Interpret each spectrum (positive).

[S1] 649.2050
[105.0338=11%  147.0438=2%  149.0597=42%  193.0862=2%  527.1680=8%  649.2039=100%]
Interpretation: Formula: undetermined. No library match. RT 376 s.

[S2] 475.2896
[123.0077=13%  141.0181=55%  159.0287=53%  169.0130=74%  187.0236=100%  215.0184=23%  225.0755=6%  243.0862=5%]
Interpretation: By mass alone: 159.0287 C6H7O5+, 141.0181 C6H5O4+. Formula: undetermined. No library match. RT 377 s.

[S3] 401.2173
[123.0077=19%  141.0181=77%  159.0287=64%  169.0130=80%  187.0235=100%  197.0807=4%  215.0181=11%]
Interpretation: By mass alone: 141.0181 C6H5O4+. Formula: undetermined. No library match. RT 377 s.

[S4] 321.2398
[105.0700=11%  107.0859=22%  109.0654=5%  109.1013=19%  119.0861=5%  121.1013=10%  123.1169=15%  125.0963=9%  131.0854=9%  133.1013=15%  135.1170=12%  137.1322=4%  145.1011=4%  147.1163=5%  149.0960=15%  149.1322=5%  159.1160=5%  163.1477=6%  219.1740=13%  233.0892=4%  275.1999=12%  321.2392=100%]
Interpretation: By mass alone: 137.1322 C10H17+, 125.0963 C8H13O+, 123.1169 C9H15+, 119.0861 C9H11+, 109.1013 C8H13+, 109.0654 C7H9O+, 107.0859 C8H11+, 105.0700 C8H9+. Formula: undetermined. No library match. RT 378 s.

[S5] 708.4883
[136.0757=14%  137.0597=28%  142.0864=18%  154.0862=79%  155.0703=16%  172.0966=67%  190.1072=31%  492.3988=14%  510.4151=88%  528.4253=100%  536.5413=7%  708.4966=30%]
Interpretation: By mass alone: 172.0966 C8H14NO3+, 155.0703 C8H11O3+, 154.0862 C8H12NO2+, 142.0864 C7H12NO2+, 136.0757 C8H10NO+. Formula: undetermined. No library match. RT 378 s.

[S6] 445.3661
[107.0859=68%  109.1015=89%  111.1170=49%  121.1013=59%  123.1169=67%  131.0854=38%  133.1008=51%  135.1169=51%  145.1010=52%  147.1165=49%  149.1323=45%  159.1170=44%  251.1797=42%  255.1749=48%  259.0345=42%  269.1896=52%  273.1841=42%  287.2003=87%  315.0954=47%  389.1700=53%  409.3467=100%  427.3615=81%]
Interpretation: By mass alone: 159.1170 C12H15+, 149.1323 C11H17+, 147.1165 C11H15+, 145.1010 C11H13+, 135.1169 C10H15+, 133.1008 C10H13+, 131.0854 C10H11+, 123.1169 C9H15+, 111.1170 C8H15+, 109.1015 C8H13+, 107.0859 C8H11+. Formula: undetermined. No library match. RT 378 s.

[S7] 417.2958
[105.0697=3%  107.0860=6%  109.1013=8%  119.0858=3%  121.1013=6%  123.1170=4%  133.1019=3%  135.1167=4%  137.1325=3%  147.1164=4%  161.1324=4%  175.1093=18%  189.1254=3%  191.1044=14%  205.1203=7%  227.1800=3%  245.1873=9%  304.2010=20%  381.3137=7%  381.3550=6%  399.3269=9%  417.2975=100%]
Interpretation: By mass alone: 161.1324 C12H17+, 147.1164 C11H15+, 137.1325 C10H17+, 135.1167 C10H15+, 123.1170 C9H15+, 119.0858 C9H11+, 109.1013 C8H13+, 107.0860 C8H11+, 105.0697 C8H9+. Formula: undetermined. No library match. RT 378 s.

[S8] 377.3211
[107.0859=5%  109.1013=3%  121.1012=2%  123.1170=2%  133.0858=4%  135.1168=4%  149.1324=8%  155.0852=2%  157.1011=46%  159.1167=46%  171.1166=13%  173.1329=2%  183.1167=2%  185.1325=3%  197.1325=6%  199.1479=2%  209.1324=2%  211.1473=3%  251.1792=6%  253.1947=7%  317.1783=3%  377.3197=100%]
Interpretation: By mass alone: 171.1166 C13H15+, 159.1167 C12H15+, 157.1011 C12H13+, 149.1324 C11H17+, 135.1168 C10H15+, 133.0858 C6H13O3+, 109.1013 C8H13+, 107.0859 C8H11+. Formula: undetermined. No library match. RT 380 s.

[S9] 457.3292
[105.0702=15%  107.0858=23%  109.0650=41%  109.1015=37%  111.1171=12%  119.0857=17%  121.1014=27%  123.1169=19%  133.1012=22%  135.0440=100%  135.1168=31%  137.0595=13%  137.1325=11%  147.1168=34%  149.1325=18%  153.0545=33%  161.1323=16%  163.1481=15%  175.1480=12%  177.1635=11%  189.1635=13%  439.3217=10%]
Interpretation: By mass alone: 163.1481 C12H19+, 161.1323 C12H17+, 153.0545 C8H9O3+, 149.1325 C11H17+, 147.1168 C11H15+, 137.1325 C10H17+, 135.1168 C10H15+, 133.1012 C10H13+, 123.1169 C9H15+, 119.0857 C9H11+, 111.1171 C8H15+, 109.1015 C8H13+, 109.0650 C7H9O+, 107.0858 C8H11+, 105.0702 C8H9+. Formula: undetermined. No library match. RT 381 s.

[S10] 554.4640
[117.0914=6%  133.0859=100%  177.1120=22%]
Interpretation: By mass alone: 133.0859 C6H13O3+, 117.0914 C6H13O2+. Commonly read as 133.0859 (polyethylene glycol unit), though other structures fit. Formula: undetermined. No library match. RT 381 s.

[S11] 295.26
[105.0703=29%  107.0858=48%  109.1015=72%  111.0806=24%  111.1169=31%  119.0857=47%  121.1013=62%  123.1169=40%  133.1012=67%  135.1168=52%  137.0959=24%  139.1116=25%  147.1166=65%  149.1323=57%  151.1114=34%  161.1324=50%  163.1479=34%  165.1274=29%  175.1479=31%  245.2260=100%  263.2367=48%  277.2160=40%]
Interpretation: Formula: undetermined. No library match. RT 382 s.

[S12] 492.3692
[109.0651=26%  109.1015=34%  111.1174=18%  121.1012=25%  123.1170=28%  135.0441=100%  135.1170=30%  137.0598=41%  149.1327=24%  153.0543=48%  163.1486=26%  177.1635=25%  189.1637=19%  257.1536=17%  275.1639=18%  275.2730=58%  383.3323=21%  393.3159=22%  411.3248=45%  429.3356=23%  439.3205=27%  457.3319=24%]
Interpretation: By mass alone: 163.1486 C12H19+, 153.0543 C8H9O3+, 149.1327 C11H17+, 135.1170 C10H15+, 123.1170 C9H15+, 111.1174 C8H15+, 109.1015 C8H13+, 109.0651 C7H9O+. Formula: undetermined. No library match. RT 382 s.

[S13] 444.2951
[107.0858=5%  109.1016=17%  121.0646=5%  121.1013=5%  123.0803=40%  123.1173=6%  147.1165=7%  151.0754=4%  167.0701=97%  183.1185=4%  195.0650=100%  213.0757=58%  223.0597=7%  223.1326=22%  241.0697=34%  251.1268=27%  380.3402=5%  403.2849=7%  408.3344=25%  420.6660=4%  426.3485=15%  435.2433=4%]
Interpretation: By mass alone: 147.1165 C11H15+, 123.1173 C9H15+, 123.0803 C8H11O+, 121.0646 C8H9O+, 109.1016 C8H13+, 107.0858 C8H11+. Formula: undetermined. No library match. RT 383 s.

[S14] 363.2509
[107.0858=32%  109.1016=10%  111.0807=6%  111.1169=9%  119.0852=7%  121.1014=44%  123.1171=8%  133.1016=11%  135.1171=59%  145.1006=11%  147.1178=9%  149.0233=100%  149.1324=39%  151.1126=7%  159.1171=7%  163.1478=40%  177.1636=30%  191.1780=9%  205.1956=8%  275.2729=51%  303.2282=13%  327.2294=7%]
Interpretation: By mass alone: 163.1478 C12H19+, 159.1171 C12H15+, 149.1324 C11H17+, 145.1006 C11H13+, 135.1171 C10H15+, 133.1016 C10H13+, 123.1171 C9H15+, 119.0852 C9H11+, 111.1169 C8H15+, 111.0807 C7H11O+, 109.1016 C8H13+, 107.0858 C8H11+. Formula: undetermined. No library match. RT 383 s.

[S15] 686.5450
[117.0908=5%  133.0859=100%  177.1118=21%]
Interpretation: By mass alone: 133.0859 C6H13O3+, 117.0908 C6H13O2+. Commonly read as 133.0859 (polyethylene glycol unit), though other structures fit. Formula: undetermined. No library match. RT 384 s.

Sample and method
Organisms in the study include: Homo sapiens, Felis catus
Instrument: qExactive
Study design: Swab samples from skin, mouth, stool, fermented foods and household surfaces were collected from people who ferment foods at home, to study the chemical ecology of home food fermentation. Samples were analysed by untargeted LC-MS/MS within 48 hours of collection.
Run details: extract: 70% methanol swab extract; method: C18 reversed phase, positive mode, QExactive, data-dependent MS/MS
Project: Fermentation Festival Samples GNPS
Accession: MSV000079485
